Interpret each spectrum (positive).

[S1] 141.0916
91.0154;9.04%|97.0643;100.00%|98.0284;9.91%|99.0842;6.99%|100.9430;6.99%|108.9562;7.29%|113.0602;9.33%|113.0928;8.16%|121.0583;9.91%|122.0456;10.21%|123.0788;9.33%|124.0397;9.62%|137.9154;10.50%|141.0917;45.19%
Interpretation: Composition C8H13O2+; not identified further. This scan alone may not settle the call. (p = 0.92). tR 0.6 min.

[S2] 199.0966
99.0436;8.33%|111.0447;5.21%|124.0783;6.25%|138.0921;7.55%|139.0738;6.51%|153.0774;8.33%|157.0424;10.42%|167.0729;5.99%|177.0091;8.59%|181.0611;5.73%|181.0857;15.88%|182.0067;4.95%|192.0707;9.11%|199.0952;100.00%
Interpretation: Tentative composition C10H15O4+. tR 0.6 min.

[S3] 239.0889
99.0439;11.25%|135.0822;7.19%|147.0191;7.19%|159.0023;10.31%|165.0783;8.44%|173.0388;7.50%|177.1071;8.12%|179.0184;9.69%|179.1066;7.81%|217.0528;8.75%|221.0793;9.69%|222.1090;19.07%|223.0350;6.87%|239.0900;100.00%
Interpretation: Tentative composition C10H16NaO5+. This spectrum alone may not be enough to confirm it. tR 0.6 min.

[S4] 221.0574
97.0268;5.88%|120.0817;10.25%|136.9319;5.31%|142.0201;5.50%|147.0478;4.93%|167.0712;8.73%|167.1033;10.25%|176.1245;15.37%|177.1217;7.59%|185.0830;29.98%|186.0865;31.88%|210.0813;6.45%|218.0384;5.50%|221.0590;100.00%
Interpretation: Unknown. tR 0.7 min.

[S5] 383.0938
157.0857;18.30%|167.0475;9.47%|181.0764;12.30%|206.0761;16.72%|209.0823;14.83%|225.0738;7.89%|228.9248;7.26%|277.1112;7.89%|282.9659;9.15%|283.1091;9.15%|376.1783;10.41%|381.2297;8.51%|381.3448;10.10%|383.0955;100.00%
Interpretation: Tentative composition C15H20NaO10+. This scan alone may not settle the call. tR 0.7 min.

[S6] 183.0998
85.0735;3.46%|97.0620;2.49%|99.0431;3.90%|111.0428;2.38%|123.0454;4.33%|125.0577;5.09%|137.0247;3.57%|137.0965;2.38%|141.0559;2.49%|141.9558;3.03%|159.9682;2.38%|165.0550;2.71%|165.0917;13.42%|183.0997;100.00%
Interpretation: Reads as inorganic or metal-containing ion. This scan alone may not settle the call. (p = 0.74). tR 0.8 min.

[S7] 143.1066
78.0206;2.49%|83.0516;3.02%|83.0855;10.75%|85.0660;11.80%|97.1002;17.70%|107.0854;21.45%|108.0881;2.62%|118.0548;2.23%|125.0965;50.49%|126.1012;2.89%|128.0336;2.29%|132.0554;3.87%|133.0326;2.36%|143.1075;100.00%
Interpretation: Ion C8H15O2+, likely [M+H]+ of C8H14O2; structure open. This scan alone may not settle the call. (p = 0.74). tR 0.8 min.

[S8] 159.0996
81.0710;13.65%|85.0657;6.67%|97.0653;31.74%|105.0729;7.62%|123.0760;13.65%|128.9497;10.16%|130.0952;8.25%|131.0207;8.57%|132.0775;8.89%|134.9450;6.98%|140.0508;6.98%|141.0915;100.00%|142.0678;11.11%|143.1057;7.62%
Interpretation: Unassigned. tR 0.9 min.

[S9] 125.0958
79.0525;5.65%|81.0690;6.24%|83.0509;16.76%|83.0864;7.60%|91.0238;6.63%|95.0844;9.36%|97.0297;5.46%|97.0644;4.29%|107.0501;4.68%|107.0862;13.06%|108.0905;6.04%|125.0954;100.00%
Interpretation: Ion C8H13O+, likely [M+H]+ of C8H12O; structure open. tR 0.9 min.

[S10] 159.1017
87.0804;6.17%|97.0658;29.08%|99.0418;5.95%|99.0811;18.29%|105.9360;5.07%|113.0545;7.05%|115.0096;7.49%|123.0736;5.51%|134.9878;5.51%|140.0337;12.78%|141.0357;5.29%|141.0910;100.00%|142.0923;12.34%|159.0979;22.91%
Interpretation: Ion C8H15O3+, likely [M+H]+ of C8H14O3; structure open. This scan alone may not settle the call. (p = 0.91). tR 0.9 min.

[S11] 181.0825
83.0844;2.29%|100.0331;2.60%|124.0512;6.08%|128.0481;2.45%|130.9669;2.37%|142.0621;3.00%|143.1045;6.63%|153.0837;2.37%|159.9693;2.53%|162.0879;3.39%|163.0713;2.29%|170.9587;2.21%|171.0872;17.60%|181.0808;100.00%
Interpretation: Mass differences fit H2O to 163.0713. tR 0.9 min.

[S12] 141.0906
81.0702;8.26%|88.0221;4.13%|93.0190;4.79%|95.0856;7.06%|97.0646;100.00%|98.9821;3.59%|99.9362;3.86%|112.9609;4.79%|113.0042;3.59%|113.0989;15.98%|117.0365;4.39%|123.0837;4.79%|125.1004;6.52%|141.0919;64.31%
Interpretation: Composition C8H13O2+; not identified further. This scan alone may not settle the call. (p = 0.97). tR 1.1 min.

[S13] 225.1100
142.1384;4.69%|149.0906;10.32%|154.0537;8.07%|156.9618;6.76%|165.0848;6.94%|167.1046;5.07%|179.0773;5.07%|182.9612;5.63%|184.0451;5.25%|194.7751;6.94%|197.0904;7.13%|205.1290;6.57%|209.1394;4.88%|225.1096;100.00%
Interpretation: Tentative composition C10H18NaO4+. This scan alone may not settle the call. tR 1.1 min.

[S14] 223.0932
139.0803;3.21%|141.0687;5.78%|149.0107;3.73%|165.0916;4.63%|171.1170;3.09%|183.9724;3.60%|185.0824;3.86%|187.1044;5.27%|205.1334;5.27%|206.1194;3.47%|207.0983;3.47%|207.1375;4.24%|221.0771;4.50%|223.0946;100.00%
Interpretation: Tentative composition C10H16NaO4+. This scan alone may not settle the call. tR 1.1 min.

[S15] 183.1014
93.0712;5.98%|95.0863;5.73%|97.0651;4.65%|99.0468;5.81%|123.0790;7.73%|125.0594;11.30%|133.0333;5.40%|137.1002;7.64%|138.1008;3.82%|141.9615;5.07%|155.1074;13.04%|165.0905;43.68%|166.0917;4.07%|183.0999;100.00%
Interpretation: Tentative formulas, best first: C10H15O3+ 0.89. The first would be C10H14O3 as [M+H]+. Mass differences fit H2O to 165.0905, CO to 155.1074. By mass alone: 155.1074 C9H15O2+, 97.0651 C6H9O+, 95.0863 C7H11+. tR 1.3 min.

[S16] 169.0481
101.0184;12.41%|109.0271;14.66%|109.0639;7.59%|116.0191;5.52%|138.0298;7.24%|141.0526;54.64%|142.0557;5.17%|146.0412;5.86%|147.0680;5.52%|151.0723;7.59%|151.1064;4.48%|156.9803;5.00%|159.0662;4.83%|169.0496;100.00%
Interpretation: Mass differences fit CO to 141.0526, C2H4O2 to 109.0271. By mass alone: 138.0298 C5H4N3O2+. tR 1.3 min.

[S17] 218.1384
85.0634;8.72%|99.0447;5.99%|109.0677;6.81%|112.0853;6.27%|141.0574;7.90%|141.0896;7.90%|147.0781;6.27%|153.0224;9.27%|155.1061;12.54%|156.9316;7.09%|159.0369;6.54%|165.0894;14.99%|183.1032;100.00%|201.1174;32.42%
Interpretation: Composition C10H20NO4+; not identified further. This scan alone may not settle the call. tR 1.3 min.

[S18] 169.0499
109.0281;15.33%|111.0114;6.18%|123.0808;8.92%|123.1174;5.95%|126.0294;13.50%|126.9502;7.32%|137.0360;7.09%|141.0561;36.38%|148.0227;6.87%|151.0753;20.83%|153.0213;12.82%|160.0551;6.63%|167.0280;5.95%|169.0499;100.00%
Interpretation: Composition C8H9O4+; not identified further. This scan alone may not settle the call. tR 1.4 min.

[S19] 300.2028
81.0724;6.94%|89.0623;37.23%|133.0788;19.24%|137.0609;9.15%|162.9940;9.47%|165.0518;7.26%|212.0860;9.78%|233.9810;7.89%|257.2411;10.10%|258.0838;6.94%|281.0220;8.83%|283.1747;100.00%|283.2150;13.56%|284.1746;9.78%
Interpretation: Tentatively Hexaethylene glycol, OCCOCCOCCOCCOCCOCCO (C12H26O7, [M+NH4]+). This scan alone may not settle the call. (p = 0.52). tR 1.4 min.
Candidates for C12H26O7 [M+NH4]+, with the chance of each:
Hexaethylene glycol, OCCOCCOCCOCCOCCOCCO, p=0.52
something else, p=0.48

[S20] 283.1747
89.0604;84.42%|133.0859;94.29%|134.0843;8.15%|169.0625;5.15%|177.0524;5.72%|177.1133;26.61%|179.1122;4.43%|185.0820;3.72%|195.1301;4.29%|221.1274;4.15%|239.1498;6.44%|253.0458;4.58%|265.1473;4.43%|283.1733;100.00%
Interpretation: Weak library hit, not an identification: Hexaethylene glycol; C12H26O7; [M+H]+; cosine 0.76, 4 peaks. Tentative formulas, best first: C12H27O7+ 0.29. By mass alone: 89.0604 C4H9O2+. tR 1.7 min.

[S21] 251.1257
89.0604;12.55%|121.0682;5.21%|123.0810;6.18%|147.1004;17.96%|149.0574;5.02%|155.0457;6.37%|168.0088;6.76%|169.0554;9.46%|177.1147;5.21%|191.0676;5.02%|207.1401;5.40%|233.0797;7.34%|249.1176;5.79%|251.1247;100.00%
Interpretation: Tentative composition C12H20NaO4+. This scan alone may not settle the call. tR 1.7 min.

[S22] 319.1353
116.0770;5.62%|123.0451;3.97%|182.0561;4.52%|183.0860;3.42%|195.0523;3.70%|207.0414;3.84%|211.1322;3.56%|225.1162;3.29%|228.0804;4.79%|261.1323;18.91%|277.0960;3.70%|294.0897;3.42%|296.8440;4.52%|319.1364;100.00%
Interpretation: Tentative composition C12H24NaO8+. This scan alone may not settle the call. tR 1.7 min.

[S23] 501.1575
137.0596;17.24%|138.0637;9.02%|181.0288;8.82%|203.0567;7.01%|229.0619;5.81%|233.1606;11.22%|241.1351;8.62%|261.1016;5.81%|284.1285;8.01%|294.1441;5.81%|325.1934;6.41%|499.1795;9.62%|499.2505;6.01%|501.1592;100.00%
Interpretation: Tentative composition C20H30NaO13+. This scan alone may not settle the call. tR 1.8 min.

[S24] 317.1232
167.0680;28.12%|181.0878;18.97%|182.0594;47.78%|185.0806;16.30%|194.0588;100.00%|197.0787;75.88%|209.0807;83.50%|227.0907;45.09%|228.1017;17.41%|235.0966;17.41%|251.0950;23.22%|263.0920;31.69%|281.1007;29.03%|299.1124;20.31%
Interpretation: Composition C14H21O8+; not identified further. This scan alone may not settle the call. tR 1.9 min.

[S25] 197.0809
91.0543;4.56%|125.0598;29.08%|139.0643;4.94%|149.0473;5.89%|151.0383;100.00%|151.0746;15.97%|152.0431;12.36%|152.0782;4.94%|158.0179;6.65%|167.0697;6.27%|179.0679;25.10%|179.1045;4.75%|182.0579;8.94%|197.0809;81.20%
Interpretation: Ion C10H13O4+, likely [M+H]+ of C10H12O4; structure open. This scan alone may not settle the call. (p = 0.89). tR 1.9 min.
Candidates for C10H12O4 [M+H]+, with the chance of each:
beta-Hydroxypropiovanillone, COc1cc(C(=O)CCO)ccc1O, p=0.28
Ethyl vanillate, CCOC(=O)c1ccc(O)c(OC)c1, p=0.04
2,4'-dihydroxy-3'-methoxypropiophenone, COc1cc(C(=O)C(C)O)ccc1O, p=0.03
something else, p=0.65

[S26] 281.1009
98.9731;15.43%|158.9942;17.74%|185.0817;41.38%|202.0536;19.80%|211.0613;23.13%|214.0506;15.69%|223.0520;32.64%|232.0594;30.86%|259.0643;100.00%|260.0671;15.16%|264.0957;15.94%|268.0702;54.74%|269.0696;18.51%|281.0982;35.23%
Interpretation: Tentative composition C14H17O6+. This scan alone may not settle the call. Much of the strong signal is not assigned to this ion. tR 1.9 min.

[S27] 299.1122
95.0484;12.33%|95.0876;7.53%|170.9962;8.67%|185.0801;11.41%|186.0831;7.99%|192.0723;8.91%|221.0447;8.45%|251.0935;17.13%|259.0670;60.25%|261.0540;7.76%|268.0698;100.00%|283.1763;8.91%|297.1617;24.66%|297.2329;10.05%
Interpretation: Tentative composition C14H19O7+. Another ion of the same compound would help confirm this. Much of the strong signal is not assigned to this ion. tR 1.9 min.

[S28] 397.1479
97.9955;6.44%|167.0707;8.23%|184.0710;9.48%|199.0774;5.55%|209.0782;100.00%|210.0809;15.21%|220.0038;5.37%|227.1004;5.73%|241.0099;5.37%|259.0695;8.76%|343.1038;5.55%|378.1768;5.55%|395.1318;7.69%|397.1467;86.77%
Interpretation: Tentative composition C17H26NaO9+. This scan alone may not settle the call. (p = 0.75). tR 1.9 min.

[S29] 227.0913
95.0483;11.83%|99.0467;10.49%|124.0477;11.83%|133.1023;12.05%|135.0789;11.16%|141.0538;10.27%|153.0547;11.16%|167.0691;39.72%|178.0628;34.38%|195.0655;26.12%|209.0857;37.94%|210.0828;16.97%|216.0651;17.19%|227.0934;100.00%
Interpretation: Mass differences fit CH4O to 195.0655, C5H8O4 to 95.0483. By mass alone: 153.0547 C8H9O3+. tR 1.9 min.
